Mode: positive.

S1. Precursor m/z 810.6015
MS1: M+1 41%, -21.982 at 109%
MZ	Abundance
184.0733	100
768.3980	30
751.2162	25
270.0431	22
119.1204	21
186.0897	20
C46H85NO8P+; most likely C46H84NO8P as [M+H]+. No structure assigned. Estimated probability 0.80. Retention time: 253 s. CE 30.

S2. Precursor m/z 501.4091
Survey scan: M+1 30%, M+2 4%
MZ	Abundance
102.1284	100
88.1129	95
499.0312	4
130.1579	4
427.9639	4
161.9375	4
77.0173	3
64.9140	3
Formula candidates: C28H57N2O3S+ 0.18. Retention time: 253 s. CE 30.

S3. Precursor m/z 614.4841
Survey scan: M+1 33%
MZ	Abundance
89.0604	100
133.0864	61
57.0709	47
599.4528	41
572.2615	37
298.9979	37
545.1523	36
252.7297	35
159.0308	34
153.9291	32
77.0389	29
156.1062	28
Ion formula probably C31H68NO10+. Retention time: 253 s. CE 30.

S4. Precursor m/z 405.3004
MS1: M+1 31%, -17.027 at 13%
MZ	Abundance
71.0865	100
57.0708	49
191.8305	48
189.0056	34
Ion formula probably C25H41O4+. Estimated probability 0.74. Retention time: 254 s. CE 30.
Possible structures for C25H40O4 [M+H]+ (probability): CC(C)CCCCCCOC(=O)c1ccccc1C(=O)OCCCCCC(C)C (22%); none of these (78%)

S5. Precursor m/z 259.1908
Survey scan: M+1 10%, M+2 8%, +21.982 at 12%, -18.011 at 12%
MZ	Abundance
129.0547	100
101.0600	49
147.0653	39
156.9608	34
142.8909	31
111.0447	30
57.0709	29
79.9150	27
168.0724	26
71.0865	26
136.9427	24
[M+H]+ of C14H26O4; probably Mono(2-ethylhexyl) adipate, CCCCC(CC)COC(=O)CCCCC(=O)O or a near isomer. Estimated probability 0.78. Retention time: 254 s. CE 30.
Possible structures for C14H26O4 [M+H]+ (probability): Mono(2-ethylhexyl) adipate, CCCCC(CC)COC(=O)CCCCC(=O)O (19%); Diisobutyl adipate, CC(C)COC(=O)CCCCC(=O)OCC(C)C (4%); none of these (77%)

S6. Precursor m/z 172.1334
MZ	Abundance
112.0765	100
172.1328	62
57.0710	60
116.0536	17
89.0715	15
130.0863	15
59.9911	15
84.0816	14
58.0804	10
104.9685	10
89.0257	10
C9H18NO2+; most likely C9H17NO2 as [M+H]+. No structure assigned. Estimated probability 0.72. The spectrum may be mixed. Retention time: 254 s. CE 30.

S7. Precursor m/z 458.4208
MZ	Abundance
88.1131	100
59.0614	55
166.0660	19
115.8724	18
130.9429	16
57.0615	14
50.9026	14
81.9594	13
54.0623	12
No annotation. The spectrum may be mixed. Retention time: 254 s. CE 30.

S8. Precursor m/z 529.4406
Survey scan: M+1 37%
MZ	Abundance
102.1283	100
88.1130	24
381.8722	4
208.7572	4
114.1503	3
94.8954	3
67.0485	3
Unknown. Retention time: 255 s. CE 30.

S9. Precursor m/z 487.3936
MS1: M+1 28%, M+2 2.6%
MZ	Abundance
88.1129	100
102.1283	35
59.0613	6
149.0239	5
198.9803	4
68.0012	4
Formula candidates: C27H55N2O3S+ 0.49. Retention time: 255 s. CE 30.

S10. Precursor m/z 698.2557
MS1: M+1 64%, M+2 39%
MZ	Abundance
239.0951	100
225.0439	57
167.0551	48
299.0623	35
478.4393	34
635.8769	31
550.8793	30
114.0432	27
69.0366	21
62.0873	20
Likely siloxane background ion. Estimated probability 0.95. Retention time: 255 s. CE 30.

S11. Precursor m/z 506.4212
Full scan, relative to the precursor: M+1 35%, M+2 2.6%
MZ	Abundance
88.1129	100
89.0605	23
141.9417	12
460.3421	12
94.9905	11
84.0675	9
Formula candidates: C31H56NO4+ 0.57. The first would be C31H55NO4 as [M+H]+. Retention time: 256 s. CE 30.

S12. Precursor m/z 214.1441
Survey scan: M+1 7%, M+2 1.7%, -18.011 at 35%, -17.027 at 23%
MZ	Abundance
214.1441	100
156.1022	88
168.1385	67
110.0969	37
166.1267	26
C11H20NO3+; most likely C11H19NO3 as [M+H]+. No structure assigned. Estimated probability 0.78. Retention time: 256 s. CE 30.
Possible structures for C11H19NO3 [M+H]+ (probability): 2-[2-(2-oxopropyl)pyrrolidin-1-yl]butanoic acid, CCC(C(=O)O)N1CCCC1CC(C)=O (6%); 1-(oxetan-3-ylmethyl)azepane-2-carboxylic acid, O=C(O)C1CCCCCN1CC1COC1 (4%); none of these (90%)

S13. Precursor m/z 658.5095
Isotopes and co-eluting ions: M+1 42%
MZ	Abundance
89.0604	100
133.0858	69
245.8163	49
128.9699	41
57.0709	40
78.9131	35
C33H72NO11+; most likely C33H68O11 as [M+NH4]+. No structure assigned. Estimated probability 0.72. Retention time: 256 s. CE 30.
Possible structures for C33H68O11 [M+NH4]+ (probability): C13-Alcohol-10-ethoxylate, CCCCCCCCCCCCCOCCOCCOCCOCCOCCOCCOCCOCCOCCOCCO (22%); CCCCCCCOCCOCCOCCOCCOCCOCCOCCOCCOCCOCCOCCCCCC (4%); CCCCCCCOCCOCCOCCOCCOCC(O)COCCOCCOCCOCCOCCCCCCC (4%); none of these (70%)

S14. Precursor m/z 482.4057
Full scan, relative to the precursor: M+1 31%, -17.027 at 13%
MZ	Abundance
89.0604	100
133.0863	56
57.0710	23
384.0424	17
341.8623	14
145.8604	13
Tentatively CCCCCCCCCCCCCOCCOCCOCCOCCOCCOCCO or a related isomer (C25H52O7, [M+NH4]+). Class: Organooxygen compounds. Estimated probability 0.51. Retention time: 257 s. CE 30.
Possible structures for C25H52O7 [M+NH4]+ (probability): CCCCCCCCCCCCCOCCOCCOCCOCCOCCOCCO (34%); CC(C)CCCCCCCCCCOCCOCCOCCOCCOCCOCCO (6%); none of these (60%)

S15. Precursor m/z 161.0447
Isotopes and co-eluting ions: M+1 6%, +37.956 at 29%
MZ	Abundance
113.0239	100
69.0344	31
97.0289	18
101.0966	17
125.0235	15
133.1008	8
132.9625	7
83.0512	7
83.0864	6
Ion formula probably C6H9O5+. Estimated probability 0.88. Retention time: 257 s. CE 30.
Possible structures for C6H8O5 [M+H]+ (probability): 2-(1,2-dihydroxyethyl)-4-hydroxy-2H-furan-5-one, O=C1OC(C(O)CO)C=C1O (13%); 2-[(1S)-1,2-dihydroxyethyl]-3-hydroxy-2H-furan-5-one, O=C1C=C(O)C(C(O)CO)O1 (5%); none of these (82%)

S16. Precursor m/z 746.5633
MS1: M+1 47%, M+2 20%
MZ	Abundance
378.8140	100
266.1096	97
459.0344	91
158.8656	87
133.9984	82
Ion formula probably C37H80NO13+. A better scan would help confirm this. Much of the strong signal is not assigned to this ion. Retention time: 259 s. CE 30.

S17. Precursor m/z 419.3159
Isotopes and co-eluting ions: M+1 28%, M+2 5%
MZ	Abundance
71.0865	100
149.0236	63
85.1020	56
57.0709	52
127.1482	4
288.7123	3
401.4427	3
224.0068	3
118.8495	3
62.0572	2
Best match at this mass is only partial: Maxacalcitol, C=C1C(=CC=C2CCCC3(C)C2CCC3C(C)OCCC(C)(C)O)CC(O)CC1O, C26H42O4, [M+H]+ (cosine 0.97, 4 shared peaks). Formula candidates: C26H43O4+ 0.85. The first would be C26H42O4 as [M+H]+. Retention time: 260 s. CE 30.

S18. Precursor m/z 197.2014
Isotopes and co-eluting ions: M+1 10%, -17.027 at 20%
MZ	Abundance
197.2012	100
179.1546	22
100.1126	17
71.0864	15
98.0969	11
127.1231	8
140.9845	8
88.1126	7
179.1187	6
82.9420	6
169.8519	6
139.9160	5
Ion formula probably C12H25N2+. This spectrum alone may not be enough to confirm it. Estimated probability 0.68. Retention time: 260 s. CE 30.

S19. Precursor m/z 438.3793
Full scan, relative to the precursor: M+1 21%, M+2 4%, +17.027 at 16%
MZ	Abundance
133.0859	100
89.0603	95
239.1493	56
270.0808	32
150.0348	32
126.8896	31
C23H52NO6+; most likely C23H48O6 as [M+NH4]+. No structure assigned. Estimated probability 0.89. Retention time: 260 s. CE 30.
Possible structures for C23H48O6 [M+NH4]+ (probability): 2-[2-[2-[2-(2-tridecoxyethoxy)ethoxy]ethoxy]ethoxy]ethanol, CCCCCCCCCCCCCOCCOCCOCCOCCOCCO (15%); CCCCCCCCCCCC(C)OCCOCCOCCOCCOCCO (in silico) (5%); none of these (80%)

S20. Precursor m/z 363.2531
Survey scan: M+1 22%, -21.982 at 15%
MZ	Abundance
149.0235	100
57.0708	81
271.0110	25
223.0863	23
[M+H]+ of C22H34O4; probably Diheptyl phthalate, CCCCCCCOC(=O)c1ccccc1C(=O)OCCCCCCC or a near isomer. Class: Benzene and substituted derivatives. Estimated probability 0.75. Retention time: 260 s. CE 30.
Possible structures for C22H34O4 [M+H]+ (probability): Diisoheptyl phthalate, CC(C)CCCCOC(=O)c1ccccc1C(=O)OCCCCC(C)C (27%); Diheptyl phthalate, CCCCCCCOC(=O)c1ccccc1C(=O)OCCCCCCC (17%); none of these (56%)

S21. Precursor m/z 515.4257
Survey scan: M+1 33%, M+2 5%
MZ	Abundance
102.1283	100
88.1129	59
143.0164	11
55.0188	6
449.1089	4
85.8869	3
Unknown. Retention time: 261 s. CE 30.

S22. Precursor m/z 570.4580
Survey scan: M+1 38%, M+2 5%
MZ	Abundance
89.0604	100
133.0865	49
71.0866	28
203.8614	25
C29H64NO9+; most likely C29H60O9 as [M+NH4]+. No structure assigned. Estimated probability 0.75. Retention time: 261 s. CE 30.
Possible structures for C29H60O9 [M+NH4]+ (probability): CCCCCCCCOCCOCCOCCOCCOCCOCCOCCOCCOCCCCC (12%); CCCCCCCCOCCOCCOCCOCCOCCOCCOCCOCCOCC(C)CC (4%); CCCCCCCCCCCCCOCCOCCOCCOCCOCCOCCOCCOCCO (4%); CC(C)CCCCCCCCCCOCCOCCOCCOCCOCCOCCOCCOCCO (4%); none of these (76%)

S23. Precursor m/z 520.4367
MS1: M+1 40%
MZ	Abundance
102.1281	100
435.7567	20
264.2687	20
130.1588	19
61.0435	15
Formula candidates: C32H58NO4+ 0.20. Retention time: 261 s. CE 30.

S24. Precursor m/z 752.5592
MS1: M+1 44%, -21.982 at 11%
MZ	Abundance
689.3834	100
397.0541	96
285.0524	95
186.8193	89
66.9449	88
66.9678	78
Ion formula probably C43H79NO7P+. Much of the strong signal is not assigned to this ion. Retention time: 261 s. CE 30.

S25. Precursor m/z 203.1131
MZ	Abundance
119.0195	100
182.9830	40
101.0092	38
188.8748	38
Probably not a sample metabolite as such: magnesium adduct ion, MgC8H19O4+. A better scan would help confirm this. Estimated probability 0.78. The spectrum may be mixed. Retention time: 261 s. CE 30.

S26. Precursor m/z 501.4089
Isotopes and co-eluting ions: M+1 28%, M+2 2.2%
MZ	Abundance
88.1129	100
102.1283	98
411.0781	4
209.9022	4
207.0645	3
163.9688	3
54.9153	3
Formula candidates: C28H57N2O3S+ 0.62. The first would be C28H56N2O3S as [M+H]+. Retention time: 262 s. CE 30.

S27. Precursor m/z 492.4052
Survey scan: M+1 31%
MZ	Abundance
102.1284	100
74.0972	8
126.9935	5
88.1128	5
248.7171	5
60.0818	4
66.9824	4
Ion formula probably C30H54NO4+. Estimated probability 0.80. Retention time: 262 s. CE 30.

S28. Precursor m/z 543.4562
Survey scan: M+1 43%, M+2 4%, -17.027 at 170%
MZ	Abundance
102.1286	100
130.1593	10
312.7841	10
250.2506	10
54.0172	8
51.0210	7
Ion formula probably C27H63N2O8+. Another ion of the same compound would help confirm this. Estimated probability 0.69. Retention time: 263 s. CE 30.

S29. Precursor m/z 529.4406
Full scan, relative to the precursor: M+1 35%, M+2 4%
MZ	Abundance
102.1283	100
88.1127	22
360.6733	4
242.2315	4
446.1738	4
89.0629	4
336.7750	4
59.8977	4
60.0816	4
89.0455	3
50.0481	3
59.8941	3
Unassigned. Retention time: 264 s. CE 30.

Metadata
Sample origin: Homo sapiens
Acquired on: Thermo Q Exactive Orbitrap
Study design: Untargeted lipidomics of whole blood from patients with maple syrup urine disease (MSUD), MSUD patients after liver transplantation, and healthy controls. The study asks how blood lipid profiles differ between these groups.
Method: reversed-phase C18, positive mode
Extract: methanol
Material: whole blood
Clinical group: healthy control
Sample: chromatography: Reversed phase; Phenomenex Kinetex C18 (30 x 2.1mm,1.7um)
Data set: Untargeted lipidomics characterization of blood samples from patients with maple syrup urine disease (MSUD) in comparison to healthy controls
